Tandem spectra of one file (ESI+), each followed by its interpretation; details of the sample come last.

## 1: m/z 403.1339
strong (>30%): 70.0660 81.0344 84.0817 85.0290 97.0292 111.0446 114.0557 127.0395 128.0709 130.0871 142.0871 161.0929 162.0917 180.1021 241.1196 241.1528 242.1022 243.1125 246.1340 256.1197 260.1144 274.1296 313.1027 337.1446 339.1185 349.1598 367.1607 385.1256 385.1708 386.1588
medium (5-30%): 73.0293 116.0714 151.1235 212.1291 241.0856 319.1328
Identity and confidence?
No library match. Formula: undetermined. Neutral losses: H2O to 385.1256. Low-mass fragments fit 161.0929 C6H13N2O3+, 151.1235 C9H15N2+, 142.0871 C7H12NO2+, 130.0871 C6H12NO2+, 128.0709 C6H10NO2+, 127.0395 C6H7O3+, 116.0714 C5H10NO2+, 114.0557 C5H8NO2+, 111.0446 C6H7O2+, 97.0292 C5H5O2+, 85.0290 C4H5O2+, 84.0817 C5H10N+, 81.0344 C5H5O+, 73.0293 C3H5O2+, 70.0660 C4H8N+. Possible markers: 84.0817 (lysine or pipecolate immonium), 70.0660 (proline immonium). Retention time: 103 s.

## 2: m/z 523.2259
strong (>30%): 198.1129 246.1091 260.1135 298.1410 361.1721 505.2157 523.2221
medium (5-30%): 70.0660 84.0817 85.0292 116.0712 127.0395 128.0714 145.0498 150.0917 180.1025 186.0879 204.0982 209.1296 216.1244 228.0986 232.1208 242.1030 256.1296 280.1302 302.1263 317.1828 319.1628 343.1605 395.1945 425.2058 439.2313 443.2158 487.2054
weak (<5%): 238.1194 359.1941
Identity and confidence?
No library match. Candidate ion formulas, none certain: C20H35N4O12+ (score 0.13, explains 100%). Low-mass fragments fit 150.0917 C9H12NO+, 128.0714 C6H10NO2+, 127.0395 C6H7O3+, 116.0712 C5H10NO2+, 85.0292 C4H5O2+, 84.0817 C5H10N+, 70.0660 C4H8N+. Possible markers: 70.0660 (proline immonium). Retention time: 103 s.

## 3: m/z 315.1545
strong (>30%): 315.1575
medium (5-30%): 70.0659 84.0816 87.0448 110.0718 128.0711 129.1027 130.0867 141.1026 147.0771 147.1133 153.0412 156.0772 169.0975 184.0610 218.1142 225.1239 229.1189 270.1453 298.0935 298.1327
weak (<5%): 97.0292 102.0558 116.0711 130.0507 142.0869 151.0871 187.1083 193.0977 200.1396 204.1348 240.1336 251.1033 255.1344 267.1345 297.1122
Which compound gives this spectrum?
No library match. Formula: undetermined. Neutral losses: C6H10O4 to 169.0975. Low-mass fragments fit 169.0975 C8H13N2O2+, 156.0772 C6H10N3O2+, 151.0871 C8H11N2O+, 147.1133 C6H15N2O2+, 147.0771 C5H11N2O3+, 142.0869 C7H12NO2+, 141.1026 C7H13N2O+, 130.0867 C6H12NO2+, 130.0507 C5H8NO3+, 129.1027 C6H13N2O+, 128.0711 C6H10NO2+, 116.0711 C5H10NO2+, 110.0718 C5H8N3+, 102.0558 C4H8NO2+, 97.0292 C5H5O2+, 87.0448 C4H7O2+, 84.0816 C5H10N+, 70.0659 C4H8N+. Possible markers: 110.0718 (histidine immonium), 84.0816 (lysine or pipecolate immonium), 70.0659 (proline immonium). Retention time: 103 s.

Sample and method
Source given for the study: cereal vinegar sediment (food)
Mass spectrometer: Q Exactive HF-X
Study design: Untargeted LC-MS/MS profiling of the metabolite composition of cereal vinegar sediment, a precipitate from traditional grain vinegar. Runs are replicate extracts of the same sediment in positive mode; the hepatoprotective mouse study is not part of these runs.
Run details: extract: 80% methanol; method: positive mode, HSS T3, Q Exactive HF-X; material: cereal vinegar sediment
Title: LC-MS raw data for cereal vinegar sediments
Keywords: cereal vinegar sediment, LC-MS
Accession: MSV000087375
